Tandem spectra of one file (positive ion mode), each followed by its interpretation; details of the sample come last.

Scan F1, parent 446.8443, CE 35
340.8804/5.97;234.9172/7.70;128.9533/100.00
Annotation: Likely inorganic or metal-containing ion. Confidence 0.80. Retention 25.9 min.

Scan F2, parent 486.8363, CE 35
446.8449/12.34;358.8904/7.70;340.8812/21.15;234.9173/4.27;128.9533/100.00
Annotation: Likely inorganic or metal-containing ion. Confidence 0.80. Retention 25.9 min.

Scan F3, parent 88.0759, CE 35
88.0760/100.00 C4H10NO+ (precursor);70.0656/23.35 C4H8N+;69.9929/1.35
Annotation: Likely formula C4H9NO ([M+H]+, ion C4H10NO+). This scan alone may not settle the call. Confidence 0.90. Retention 26.0 min.
Possible structures (probability): 2-(1-Aziridinyl)ethanol, OCCN1CC1 as [M+H]+ (16%) | Morpholine, C1COCCN1 as [M+H]+ (6%) | Diethanolamine, OCCNCCO as [M+H-H2O]+ (5%) | pyrrolidin-3-ol, OC1CCNC1 as [M+H]+ (3%) | not listed (70%)

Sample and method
Species: Mus musculus
Acquired on: Thermo Q Exactive Orbitrap
Study design: Atlas of fetal mouse metabolism during mid-to-late gestation in normal and diabetic (Akita) pregnancy using 13C-glucose infusion. Fetal tissues were harvested at several embryonic days and infusion time points. This dataset covers placenta samples from wild type and Akita dams.
Sample: method: HILIC, polarity switching, 13C-glucose tracing; material: placenta; genotype: wild type; chromatography: HILIC; SeQuant ZIC-HILIC (150 x 2.1mm,5um)
Dataset: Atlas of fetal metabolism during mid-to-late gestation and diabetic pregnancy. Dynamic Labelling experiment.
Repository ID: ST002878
